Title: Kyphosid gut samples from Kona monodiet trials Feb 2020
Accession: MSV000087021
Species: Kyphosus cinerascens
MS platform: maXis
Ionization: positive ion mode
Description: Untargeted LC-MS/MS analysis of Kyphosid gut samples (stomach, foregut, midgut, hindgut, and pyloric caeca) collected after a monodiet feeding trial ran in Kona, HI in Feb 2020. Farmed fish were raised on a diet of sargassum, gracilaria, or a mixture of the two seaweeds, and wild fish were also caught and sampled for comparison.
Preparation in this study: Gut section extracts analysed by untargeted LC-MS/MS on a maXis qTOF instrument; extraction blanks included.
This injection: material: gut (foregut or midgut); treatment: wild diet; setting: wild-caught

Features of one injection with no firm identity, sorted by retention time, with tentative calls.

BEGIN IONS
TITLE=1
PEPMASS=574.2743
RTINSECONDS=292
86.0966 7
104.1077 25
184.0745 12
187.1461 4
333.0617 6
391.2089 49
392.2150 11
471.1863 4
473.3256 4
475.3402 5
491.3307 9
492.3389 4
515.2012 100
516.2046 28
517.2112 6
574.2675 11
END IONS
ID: Best ion formula, uncertain: C24H40N5O11+. The call may need more than this one scan. Confidence 0.54.
Peak formulas, by exact mass: 86.0966 C5H12N+ | 104.1077 C5H14NO+ | 184.0745 C10H8N4+• | 391.2089 C17H31N2O8+ | 515.2012 C21H31N4O11+ | 574.2675 C24H40N5O11+ precursor

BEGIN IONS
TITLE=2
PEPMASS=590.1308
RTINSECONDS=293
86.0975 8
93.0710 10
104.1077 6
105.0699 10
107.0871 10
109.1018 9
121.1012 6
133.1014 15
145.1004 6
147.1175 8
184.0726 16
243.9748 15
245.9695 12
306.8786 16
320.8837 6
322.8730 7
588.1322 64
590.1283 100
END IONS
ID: Fragments with one fitting formula: 147.1175 C11H15+, 133.1014 C10H13+, 121.1012 C9H13+, 109.1018 C8H13+, 105.0699 C8H9+, 104.1077 C5H14NO+.

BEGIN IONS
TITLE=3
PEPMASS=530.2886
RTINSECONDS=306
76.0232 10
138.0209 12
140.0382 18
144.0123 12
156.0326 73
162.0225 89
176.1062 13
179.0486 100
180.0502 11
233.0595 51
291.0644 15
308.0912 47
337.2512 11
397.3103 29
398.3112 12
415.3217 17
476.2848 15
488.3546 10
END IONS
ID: No annotation.

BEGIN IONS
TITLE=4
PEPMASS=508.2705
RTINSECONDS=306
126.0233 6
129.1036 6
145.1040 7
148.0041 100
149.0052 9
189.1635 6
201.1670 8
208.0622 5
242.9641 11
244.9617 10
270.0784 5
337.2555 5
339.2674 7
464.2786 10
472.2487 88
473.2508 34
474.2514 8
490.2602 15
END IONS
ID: Ion C25H43NNaO6S+, likely [M+Na]+ of C25H43NO6S; structure open. Likely class: Steroids and steroid derivatives. Confidence 0.87.
Structure candidates for C25H43NO6S [M+Na]+, most likely first: CC(CC(=O)NCCS(=O)(=O)O)C1CCC2C3CCC4CC(O)CCC4(C)C3CC(O)C12C (in silico) 0.06 | CC(CC(=O)NCCS(=O)(=O)O)C1CCC2C1C(C)CC1C2C(O)CC2CC(O)CCC21C 0.06 | CC(CC(=O)NCCS(=O)(=O)O)C1CCC2C3C(O)CC4CC(O)CCC4(C)C3CCC12C 0.05 | not listed 0.83
Peak formulas, by exact mass: 145.1040 C8H17S+ | 189.1635 C14H21+ | 201.1670 C12H25S+ | 270.0784 C10H17NNaO4S+ | 337.2555 C19H38NaOS+ | 339.2674 C22H36NaO+ | 490.2602 C25H41NNaO5S+

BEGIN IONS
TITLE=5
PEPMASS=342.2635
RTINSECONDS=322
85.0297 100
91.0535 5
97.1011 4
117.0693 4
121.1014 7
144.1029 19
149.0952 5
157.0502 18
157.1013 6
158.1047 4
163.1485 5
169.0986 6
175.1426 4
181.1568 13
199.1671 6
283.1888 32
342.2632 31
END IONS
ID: Fragments with one fitting formula: 163.1485 C12H19+, 157.0502 C7H9O4+, 121.1014 C9H13+.

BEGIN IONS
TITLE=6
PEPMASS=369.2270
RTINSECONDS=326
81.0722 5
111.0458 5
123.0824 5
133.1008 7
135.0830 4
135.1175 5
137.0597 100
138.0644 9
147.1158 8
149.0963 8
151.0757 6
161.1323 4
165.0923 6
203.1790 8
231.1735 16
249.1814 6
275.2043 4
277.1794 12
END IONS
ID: Best ion formula, uncertain: C20H33O6+. This ion alone may not settle the call. Confidence 0.50.
Peak formulas, by exact mass: 133.1008 C10H13+ | 135.1175 C10H15+ | 137.0597 C8H9O2+ | 149.0963 C10H13O+ | 151.0757 C9H11O2+ | 161.1323 C12H17+ | 165.0923 C10H13O2+ | 203.1790 C15H23+

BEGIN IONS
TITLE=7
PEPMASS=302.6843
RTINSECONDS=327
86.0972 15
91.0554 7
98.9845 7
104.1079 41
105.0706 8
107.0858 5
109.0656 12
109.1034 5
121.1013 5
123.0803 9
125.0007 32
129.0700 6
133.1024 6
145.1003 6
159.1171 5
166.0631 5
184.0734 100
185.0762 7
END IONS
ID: Unassigned.

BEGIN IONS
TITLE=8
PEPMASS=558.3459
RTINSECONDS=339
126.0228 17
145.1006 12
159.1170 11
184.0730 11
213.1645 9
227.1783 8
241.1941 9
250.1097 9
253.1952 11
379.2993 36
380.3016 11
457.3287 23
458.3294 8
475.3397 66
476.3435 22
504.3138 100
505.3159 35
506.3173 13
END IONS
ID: [M+H]+ of C29H51NO7S; a weak lead is CC(CCCC(C)C1CCC2C3C(O)CC4CC(O)CCC4(C)C3CC(O)C12C)C(=O)NCCS(=O)(=O)O or something close to it. Confidence 0.51.
Structure candidates for C29H51NO7S [M+H]+, most likely first: CC(CCCC(C)C1CCC2C3C(O)CC4CC(O)CCC4(C)C3CC(O)C12C)C(=O)NCCS(=O)(=O)O 0.39 | not listed 0.61
Peak formulas, by exact mass: 126.0228 C2H8NO3S+ | 145.1006 C11H13+ | 159.1170 C12H15+ | 184.0730 C9H12O4+• | 213.1645 C16H21+ | 253.1952 C19H25+ | 379.2993 C27H39O+ | 504.3138 C29H46NO4S+

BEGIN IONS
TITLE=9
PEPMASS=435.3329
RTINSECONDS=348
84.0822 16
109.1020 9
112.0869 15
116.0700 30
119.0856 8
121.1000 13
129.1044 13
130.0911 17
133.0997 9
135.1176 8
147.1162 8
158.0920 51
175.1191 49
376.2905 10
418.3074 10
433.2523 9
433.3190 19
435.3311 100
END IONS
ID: Neutral losses: NH3 to 418.3074. Fragments with one fitting formula: 135.1176 C10H15+, 119.0856 C9H11+, 112.0869 C5H10N3+.

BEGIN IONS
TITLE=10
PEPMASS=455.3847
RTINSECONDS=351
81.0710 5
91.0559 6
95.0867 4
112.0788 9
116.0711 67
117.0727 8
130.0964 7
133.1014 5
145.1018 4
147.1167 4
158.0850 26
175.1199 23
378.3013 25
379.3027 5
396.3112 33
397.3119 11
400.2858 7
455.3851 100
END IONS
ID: The ion is C26H51N2O4+. A better scan would help confirm this. Confidence 0.97.
Peak formulas, by exact mass: 81.0710 C6H9+ | 95.0867 C7H11+ | 116.0711 C5H10NO2+ | 133.1014 C10H13+ | 145.1018 C11H13+ | 147.1167 C11H15+ | 158.0850 C10H10N2+• | 378.3013 C23H40NO3+ | 396.3112 C23H42NO4+ | 455.3851 C26H51N2O4+ precursor

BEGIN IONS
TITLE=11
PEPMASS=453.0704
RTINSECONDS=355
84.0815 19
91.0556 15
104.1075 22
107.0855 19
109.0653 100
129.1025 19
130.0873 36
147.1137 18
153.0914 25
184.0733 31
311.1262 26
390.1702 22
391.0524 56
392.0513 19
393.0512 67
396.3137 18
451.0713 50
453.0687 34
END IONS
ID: Neutral losses: C2H4O2 to 393.0512. Fragments with one fitting formula: 153.0914 C9H13O2+, 129.1025 C6H13N2O+, 109.0653 C7H9O+, 107.0855 C8H11+, 104.1075 C5H14NO+. Possible markers: 104.1075 (choline).

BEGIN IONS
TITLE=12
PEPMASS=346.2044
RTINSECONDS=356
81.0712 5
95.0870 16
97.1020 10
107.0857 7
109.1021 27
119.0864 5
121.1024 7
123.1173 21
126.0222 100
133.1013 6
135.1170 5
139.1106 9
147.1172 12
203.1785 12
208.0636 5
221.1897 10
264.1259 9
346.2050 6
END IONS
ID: Ion C17H32NO4S+, likely [M+H]+ of C17H31NO4S; structure open. Confidence 0.78.
Structure candidates for C17H31NO4S [M+H]+, most likely first: CC(C)=CCCC(C)=CCCC(C)CC(=O)NCCS(=O)(=O)O (in silico) 0.13 | not listed 0.87
Peak formulas, by exact mass: 97.1020 C7H13+ | 107.0857 C8H11+ | 109.1021 C8H13+ | 119.0864 C9H11+ | 121.1024 C9H13+ | 123.1173 C9H15+ | 126.0222 C2H8NO3S+ | 133.1013 C10H13+ | 135.1170 C10H15+ | 147.1172 C11H15+ | 208.0636 C7H14NO4S+ | 221.1897 C15H25O+ | 346.2050 C17H32NO4S+ precursor

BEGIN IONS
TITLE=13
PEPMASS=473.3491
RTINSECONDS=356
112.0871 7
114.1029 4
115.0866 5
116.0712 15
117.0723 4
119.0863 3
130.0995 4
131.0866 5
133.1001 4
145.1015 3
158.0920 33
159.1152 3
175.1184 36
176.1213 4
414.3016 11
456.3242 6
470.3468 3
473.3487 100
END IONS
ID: Ion C27H45N4O3+, likely [M+H]+ of C27H44N4O3; structure open. Confidence 0.75.
Peak formulas, by exact mass: 112.0871 C5H10N3+ | 114.1029 C5H12N3+ | 115.0866 C5H11N2O+ | 116.0712 C5H10NO2+ | 119.0863 C9H11+ | 131.0866 C10H11+ | 145.1015 C11H13+ | 158.0920 C6H12N3O2+ | 175.1184 C6H15N4O2+ | 414.3016 C26H40NO3+ | 456.3242 C27H42N3O3+

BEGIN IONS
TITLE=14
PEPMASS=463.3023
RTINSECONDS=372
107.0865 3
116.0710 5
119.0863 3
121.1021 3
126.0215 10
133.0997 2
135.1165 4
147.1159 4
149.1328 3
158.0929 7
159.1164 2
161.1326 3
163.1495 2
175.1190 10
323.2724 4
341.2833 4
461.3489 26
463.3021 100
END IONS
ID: Fragments with one fitting formula: 161.1326 C12H17+, 158.0929 C6H12N3O2+, 149.1328 C11H17+, 119.0863 C9H11+, 116.0710 C5H10NO2+.

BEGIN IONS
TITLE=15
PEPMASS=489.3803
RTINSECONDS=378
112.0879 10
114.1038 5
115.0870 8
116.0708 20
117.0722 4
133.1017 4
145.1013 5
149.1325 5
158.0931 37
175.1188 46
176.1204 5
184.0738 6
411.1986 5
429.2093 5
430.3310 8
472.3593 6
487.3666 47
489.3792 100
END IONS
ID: Ion C28H49N4O3+, likely [M+H]+ of C28H48N4O3; structure open. Likely class: Carboxylic acids and derivatives. Confidence 0.96.
Peak formulas, by exact mass: 112.0879 C5H10N3+ | 114.1038 C5H12N3+ | 115.0870 C5H11N2O+ | 116.0708 C5H10NO2+ | 133.1017 C10H13+ | 145.1013 C11H13+ | 149.1325 C11H17+ | 158.0931 C6H12N3O2+ | 175.1188 C6H15N4O2+ | 184.0738 C10H8N4+• | 430.3310 C25H42N4O2+• | 489.3792 C28H49N4O3+ precursor

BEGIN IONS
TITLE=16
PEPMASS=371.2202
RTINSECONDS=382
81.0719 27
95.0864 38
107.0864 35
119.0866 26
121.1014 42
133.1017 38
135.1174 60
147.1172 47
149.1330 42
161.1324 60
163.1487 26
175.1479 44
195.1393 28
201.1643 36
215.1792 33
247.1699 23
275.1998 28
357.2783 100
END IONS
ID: Ion C21H32NaO4+, likely [M+Na]+ of C21H32O4; structure open. Confidence 0.79.
Structure candidates for C21H32O4 [M+Na]+, most likely first: Alfadolone, CC12CC(=O)C3C(CCC4CC(O)CCC43C)C1CCC2C(=O)CO 0.44 | 17alpha,21-Dihydroxypregnenolone, CC12CCC(O)CC1=CCC1C2CCC2(C)C1CCC2(O)C(=O)CO 0.04 | not listed 0.52
Peak formulas, by exact mass: 95.0864 C7H11+ | 107.0864 C8H11+ | 119.0866 C9H11+ | 121.1014 C9H13+ | 133.1017 C10H13+ | 135.1174 C10H15+ | 147.1172 C11H15+ | 149.1330 C11H17+ | 161.1324 C12H17+ | 163.1487 C12H19+ | 175.1479 C13H19+ | 195.1393 C12H19O2+ | 201.1643 C15H21+ | 215.1792 C16H23+ | 247.1699 C16H23O2+

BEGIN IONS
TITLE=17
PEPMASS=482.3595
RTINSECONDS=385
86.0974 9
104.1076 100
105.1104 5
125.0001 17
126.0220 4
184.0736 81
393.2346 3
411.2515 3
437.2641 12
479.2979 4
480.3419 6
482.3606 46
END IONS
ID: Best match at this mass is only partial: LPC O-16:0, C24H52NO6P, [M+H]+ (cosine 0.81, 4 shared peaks). Formula candidates: C24H53NO6P+ (score 0.19, explains 47%). Fragments with one fitting formula: 104.1076 C5H14NO+. Possible markers: 104.1076 (choline).

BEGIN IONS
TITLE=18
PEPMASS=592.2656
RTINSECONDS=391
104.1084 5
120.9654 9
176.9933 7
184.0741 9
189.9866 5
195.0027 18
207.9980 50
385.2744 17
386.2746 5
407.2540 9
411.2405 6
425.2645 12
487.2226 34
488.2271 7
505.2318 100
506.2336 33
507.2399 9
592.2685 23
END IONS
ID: The ion is C28H44NNaO9P+.

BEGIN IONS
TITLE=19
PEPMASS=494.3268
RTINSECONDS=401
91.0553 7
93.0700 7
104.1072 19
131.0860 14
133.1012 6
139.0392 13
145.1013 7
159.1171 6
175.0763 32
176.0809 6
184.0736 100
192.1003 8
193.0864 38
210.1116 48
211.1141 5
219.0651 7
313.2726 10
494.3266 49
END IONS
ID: Fragments with one fitting formula: 159.1171 C12H15+, 145.1013 C11H13+, 139.0392 C7H7O3+, 133.1012 C10H13+, 131.0860 C10H11+, 104.1072 C5H14NO+, 93.0700 C7H9+. Possible markers: 104.1072 (choline).

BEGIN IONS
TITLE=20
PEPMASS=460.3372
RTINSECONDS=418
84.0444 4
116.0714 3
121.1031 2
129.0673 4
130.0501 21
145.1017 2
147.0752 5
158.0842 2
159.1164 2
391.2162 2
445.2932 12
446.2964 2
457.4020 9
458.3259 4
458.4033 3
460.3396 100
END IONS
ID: Fragments with one fitting formula: 145.1017 C11H13+, 130.0501 C5H8NO3+, 84.0444 C4H6NO+. Possible markers: 84.0444 (glutamate or glutamine fragment).

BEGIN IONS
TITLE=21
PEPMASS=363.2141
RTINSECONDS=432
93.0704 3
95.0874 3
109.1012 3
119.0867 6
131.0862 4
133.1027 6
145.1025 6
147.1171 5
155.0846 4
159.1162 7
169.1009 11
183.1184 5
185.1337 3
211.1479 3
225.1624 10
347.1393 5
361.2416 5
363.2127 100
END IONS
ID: Fragments with one fitting formula: 147.1171 C11H15+, 131.0862 C10H11+, 109.1012 C8H13+, 93.0704 C7H9+.

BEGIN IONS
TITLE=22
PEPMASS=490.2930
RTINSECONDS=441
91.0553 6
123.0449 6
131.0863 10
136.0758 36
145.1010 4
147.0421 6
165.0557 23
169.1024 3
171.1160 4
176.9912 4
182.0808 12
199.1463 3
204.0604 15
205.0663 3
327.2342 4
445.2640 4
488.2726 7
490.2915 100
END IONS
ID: Best ion formula, uncertain: C29H41NNaO4+. This ion alone may not settle the call. Confidence 0.60.
Peak formulas, by exact mass: 91.0553 C7H7+ | 123.0449 C7H7O2+ | 131.0863 C10H11+ | 136.0758 C8H10NO+ | 145.1010 C11H13+ | 147.0421 C7H8NaO2+ | 165.0557 C9H9O3+ | 169.1024 C13H13+ | 182.0808 C9H12NO3+ | 490.2915 C29H41NNaO4+ precursor

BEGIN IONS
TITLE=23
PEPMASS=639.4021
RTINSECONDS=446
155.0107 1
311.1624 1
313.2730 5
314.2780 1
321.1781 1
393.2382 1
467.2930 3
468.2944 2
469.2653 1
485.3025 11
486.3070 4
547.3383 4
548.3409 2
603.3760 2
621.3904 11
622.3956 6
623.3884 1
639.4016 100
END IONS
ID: Ion C40H56NaO5+, likely [M+Na]+ of C40H56O5; structure open.

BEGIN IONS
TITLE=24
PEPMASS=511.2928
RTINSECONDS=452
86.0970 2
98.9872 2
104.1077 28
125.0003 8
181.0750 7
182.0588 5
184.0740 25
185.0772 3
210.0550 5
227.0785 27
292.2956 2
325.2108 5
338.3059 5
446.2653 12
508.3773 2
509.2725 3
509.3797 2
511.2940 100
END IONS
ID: Fragments with one fitting formula: 104.1077 C5H14NO+, 86.0970 C5H12N+. Possible markers: 104.1077 (choline).

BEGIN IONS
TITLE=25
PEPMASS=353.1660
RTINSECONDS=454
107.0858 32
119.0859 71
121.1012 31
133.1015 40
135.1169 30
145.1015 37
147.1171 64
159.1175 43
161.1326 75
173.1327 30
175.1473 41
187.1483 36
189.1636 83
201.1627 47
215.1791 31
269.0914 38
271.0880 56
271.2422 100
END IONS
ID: Fragments with one fitting formula: 173.1327 C13H17+, 161.1326 C12H17+, 159.1175 C12H15+, 147.1171 C11H15+, 145.1015 C11H13+, 135.1169 C10H15+, 133.1015 C10H13+, 121.1012 C9H13+, 119.0859 C9H11+, 107.0858 C8H11+.
